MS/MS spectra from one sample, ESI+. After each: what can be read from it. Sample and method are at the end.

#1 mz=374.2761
**small [<5%]** 55.054,56.049,101.107,138.128,200.176,210.160,228.171
**medium [5-30%]** 72.081 [C4H10N+],130.086 [C6H12NO2+],147.113 [C6H15N2O2+],183.149 [C10H19N2O+ (loss of C7H17N3O3)],246.181 [C11H24N3O3+ (loss of C6H12N2O)],374.277 [precursor]
**large [>30%]** 84.081 [C5H10N+],129.102 [C6H13N2O+]
ID: Tentatively lysylvalyllysine, CC(C)C(NC(=O)C(N)CCCCN)C(=O)NC(CCCCN)C(=O)O or a related isomer (C17H35N5O4, [M+H]+). Likely class: Polypeptides. (p = 0.52). Retention 16.6 min. Collision energy 50.
Candidates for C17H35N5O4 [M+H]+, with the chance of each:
- lysylvalyllysine, CC(C)C(NC(=O)C(N)CCCCN)C(=O)NC(CCCCN)C(=O)O: 0.52
- other: 0.48

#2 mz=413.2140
**small [<5%]** 55.961,93.045 [C5H5N2+],94.931,121.151,156.077,164.160,274.295,297.357
**medium [5-30%]** 70.065 [C4H8N+],83.060 [C4H7N2+],129.102 [C6H13N2O+],276.164
**large [>30%]** 84.081 [C5H10N+],110.071 [C5H8N3+]
ID: Tentatively NCCCCC(NC(=O)C(N)Cc1cnc[nH]1)C(=O)NC(CCC(=O)O)C(=O)O or a related isomer (C17H28N6O6, [M+H]+). (p = 0.59). Retention 16.6 min. Collision energy 50.
Candidates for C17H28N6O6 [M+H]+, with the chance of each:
- NCCCCC(NC(=O)C(N)Cc1cnc[nH]1)C(=O)NC(CCC(=O)O)C(=O)O: 0.59
- other: 0.41

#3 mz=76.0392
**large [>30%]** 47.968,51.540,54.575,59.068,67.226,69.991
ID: Best ion formula, uncertain: C2H6NO2+. Some main peaks are unassigned, so the spectrum may be mixed. Retention 16.6 min. Collision energy 50.

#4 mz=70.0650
**small [<5%]** 41.039 [C3H5+ (loss of CH3N)],43.054 [C3H7+ (loss of HCN)],68.049
**large [>30%]** 70.065 [precursor]
ID: Ion formula C4H8N+; adduct and structure open. (p = 0.99). Retention 16.6 min. Collision energy 50.

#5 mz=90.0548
**small [<5%]** 72.081,81.008,90.055 [precursor]
**large [>30%]** 44.049 [C2H6N+ (loss of CH2O2)]
ID: Likely formula C3H7NO2 ([M+H]+, ion C3H8NO2+). (p = 0.76). Retention 16.6 min. Collision energy 50.
Candidates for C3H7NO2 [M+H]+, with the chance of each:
- Alanine, CC(N)C(=O)O: 0.34
- beta-Alanine, NCCC(=O)O: 0.04
- Sarcosine, CNCC(=O)O: 0.04
- other: 0.58

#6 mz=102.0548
**small [<5%]** 62.838
**medium [5-30%]** 84.045 [C4H6NO+ (loss of H2O)],102.055 [precursor]
**large [>30%]** 56.049 [C3H6N+ (loss of CH2O2)]
ID: Ion formula C4H8NO2+; adduct and structure open. May be an in-source fragment. (p = 1.00). Retention 16.6 min. Collision energy 50.

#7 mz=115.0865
**small [<5%]** 49.174,51.319,55.409,57.475,90.247,103.125
**medium [5-30%]** 115.086 [precursor]
**large [>30%]** 70.065 [C4H8N+ (loss of CH3NO)]
ID: Likely formula C5H10N2O ([M+H]+, ion C5H11N2O+). This scan alone may not settle the call. (p = 0.78). Retention 16.6 min. Collision energy 50.
Candidates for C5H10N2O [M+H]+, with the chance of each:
- prolinamide, NC(=O)C1CCCN1: 0.29
- other: 0.71

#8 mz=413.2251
**small [<5%]** 70.065,152.037,156.077,175.119,193.969,248.151,259.129,266.160,266.291
**medium [5-30%]** 83.061 [C4H7N2+],84.081 [C5H10N+],93.045 [C5H5N2+],129.102 [C6H13N2O+],276.163
**large [>30%]** 110.071 [C5H8N3+]
ID: Best ion formula, uncertain: C16H29N8O5+. (p = 0.61) The spectrum may be mixed. Retention 16.6 min. Collision energy 50.

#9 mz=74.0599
**small [<5%]** 52.921,57.149
**medium [5-30%]** 46.065 [C2H8N+ (loss of CO)]
**large [>30%]** 56.049 [C3H6N+ (loss of H2O)],57.033 [C3H5O+ (loss of NH3)],74.060 [precursor]
ID: Likely formula C3H7NO ([M+H]+, ion C3H8NO+). (p = 0.89). Retention 16.6 min. Collision energy 50.
Candidates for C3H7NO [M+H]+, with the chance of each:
- Aminoacetone, CC(=O)CN: 0.39
- Propanamide, CCC(N)=O: 0.09
- 2-aminoprop-2-en-1-ol, C=C(N)CO: 0.03
- other: 0.49

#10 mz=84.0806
**small [<5%]** 61.281,72.371
**medium [5-30%]** 56.049 [C3H6N+ (loss of C2H4)]
**large [>30%]** 84.081 [precursor]
ID: Ion formula C5H10N+; adduct and structure open. This scan alone may not settle the call. (p = 0.98). Retention 16.6 min. Collision energy 50.
Candidates, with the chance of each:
- Pentanenitrile, CCCCC#N as [M+H]+: 0.10
- piperidin-2-ol, OC1CCCCN1 as [M+H-H2O]+: 0.03
- piperidin-4-ol, OC1CCNCC1 as [M+H-H2O]+: 0.03
- Prolinol, OCC1CCCN1 as [M+H-H2O]+: 0.03
- Pentanamide, CCCCC(N)=O as [M+H-H2O]+: 0.03
- other: 0.78

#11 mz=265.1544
**medium [5-30%]** 70.065 [C4H8N+ (loss of C10H13NO3)],72.081 [C4H10N+ (loss of C10H11NO3)],129.139 [C7H17N2+ (loss of C7H4O3)],191.154 [C12H19N2+ (loss of C2H2O3)],218.925
**large [>30%]** 84.081 [C5H10N+ (loss of C9H11NO3)],112.112 [C7H14N+ (loss of C7H7NO3)],120.080 [C8H10N+ (loss of C6H11NO3)]
ID: Likely formula C14H20N2O3 ([M+H]+, ion C14H21N2O3+). (p = 0.73) The spectrum may be mixed. Retention 16.6 min. Collision energy 50.

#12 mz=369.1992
**medium [5-30%]** 87.942
**large [>30%]** 70.065 [C4H8N+],110.071 [C5H8N3+],122.072 [C6H8N3+],175.119 [C6H15N4O2+ (loss of C8H10N4O2)]
ID: Tentatively NC(N)=NCCCC(NC(=O)CNC(=O)C(N)Cc1cnc[nH]1)C(=O)O or a related isomer (C14H24N8O4, [M+H]+). Likely class: Polypeptides. (p = 0.52). Retention 16.6 min. Collision energy 50.
Candidates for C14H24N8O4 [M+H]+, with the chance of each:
- NCC(=O)NC(Cc1cnc[nH]1)C(=O)NC(CCCN=C(N)N)C(=O)O: 0.13
- NC(N)=NCCCC(NC(=O)CNC(=O)C(N)Cc1cnc[nH]1)C(=O)O: 0.05
- other: 0.82

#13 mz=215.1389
**small [<5%]** 55.054,72.081,98.096,116.071,161.021,187.123,195.178,215.139 [precursor]
**large [>30%]** 70.065 [C4H8N+ (loss of C6H11NO3)]
ID: Likely H-Pro-Val-OH, CC(C)C(NC(=O)C1CCCN1)C(=O)O or a close isomer (C10H18N2O3, [M+H]+). Likely class: Carboxylic acids and derivatives. (p = 0.77). Retention 16.6 min. Collision energy 50.
Candidates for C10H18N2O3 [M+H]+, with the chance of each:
- H-Pro-Val-OH, CC(C)C(NC(=O)C1CCCN1)C(=O)O: 0.77
- other: 0.23

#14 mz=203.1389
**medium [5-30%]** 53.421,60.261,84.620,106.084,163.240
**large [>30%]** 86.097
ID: Ion formula C9H19N2O3+; adduct and structure open. This scan alone may not settle the call. Some main peaks are unassigned, so the spectrum may be mixed. Retention 16.6 min. Collision energy 50.

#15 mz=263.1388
**small [<5%]** 60.196,61.284,76.194,86.096 [C5H12N+ (loss of C9H7NO3)],145.517,146.443,151.141,217.652
**medium [5-30%]** 228.411
**large [>30%]** 70.065 [C4H8N+ (loss of C10H11NO3)]
ID: Best ion formula, uncertain: C14H19N2O3+. (p = 0.51). Retention 16.6 min. Collision energy 50.
Candidates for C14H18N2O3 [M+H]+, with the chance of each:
- Prolylyphenylalanine, O=C(O)C(Cc1ccccc1)NC(=O)C1CCCN1: 0.29
- other: 0.71

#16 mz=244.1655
**medium [5-30%]** 98.097 [C6H12N+ (loss of C5H10N2O3)],130.925,173.943
**large [>30%]** 70.065 [C4H8N+ (loss of C7H14N2O3)],84.081 [C5H10N+ (loss of C6H12N2O3)]
ID: Best ion formula, uncertain: C11H22N3O3+. Likely class: Carboxylic acids and derivatives. (p = 0.60). Retention 16.6 min. Collision energy 50.
Candidates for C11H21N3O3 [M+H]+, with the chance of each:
- prolyllysine, NCCCCC(NC(=O)C1CCCN1)C(=O)O: 0.27
- other: 0.73

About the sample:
Source: Escherichia coli
Instrument: Thermo Orbitrap Exploris 240
Material: culture supernatant
Dose: 4x MIC
Strain: clinical isolate
Time: 4 h
Project: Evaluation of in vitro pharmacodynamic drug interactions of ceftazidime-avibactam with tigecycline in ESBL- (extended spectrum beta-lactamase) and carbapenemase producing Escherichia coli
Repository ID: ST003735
